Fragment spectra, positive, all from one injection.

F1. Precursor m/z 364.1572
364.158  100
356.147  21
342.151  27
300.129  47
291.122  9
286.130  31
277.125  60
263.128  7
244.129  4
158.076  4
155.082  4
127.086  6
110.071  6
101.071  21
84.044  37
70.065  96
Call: Small ions: 101.071 C4H9N2O+, 84.044 C4H6NO+, 70.065 C4H8N+. Retention 0.7 min.

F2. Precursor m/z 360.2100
247.129  4 "C10H19N2O5+ (C6H11NO lost)"
227.176  12 "C12H23N2O2+ (C4H7NO4 lost)"
199.180  45 "C11H23N2O+ (C5H7NO5 lost)"
86.097  100 "C5H12N+"
70.065  27 "C4H8N+"
Call: C16H30N3O6+; most likely C16H29N3O6 as [M+H]+. No structure assigned. (p = 0.97). Retention 1.4 min.
Possible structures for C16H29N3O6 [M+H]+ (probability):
  Ile-Ile-Asp, CCC(C)C(N)C(=O)NC(C(=O)NC(CC(=O)O)C(=O)O)C(C)CC, p=11%
  Ile-Leu-Asp, CCC(C)C(N)C(=O)NC(CC(C)C)C(=O)NC(CC(=O)O)C(=O)O, p=9%
  Leu-Ile-Asp, CCC(C)C(NC(=O)C(N)CC(C)C)C(=O)NC(CC(=O)O)C(=O)O, p=8%
  Leu-Leu-Asp, CC(C)CC(N)C(=O)NC(CC(C)C)C(=O)NC(CC(=O)O)C(=O)O, p=6%
  something else, p=66%

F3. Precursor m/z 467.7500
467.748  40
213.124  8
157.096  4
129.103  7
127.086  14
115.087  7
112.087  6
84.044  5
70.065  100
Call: Small ions: 129.103 C6H13N2O+, 115.087 C5H11N2O+, 112.087 C5H10N3+, 70.065 C4H8N+. Retention 0.8 min.

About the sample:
Source: Homo sapiens
Instrument: Q Exactive
Material: saliva
Extract: 80% methanol
Time: 10:00 h
Project: SEED - Saliva Dataset
Keywords: saliva, human, SEED
Repository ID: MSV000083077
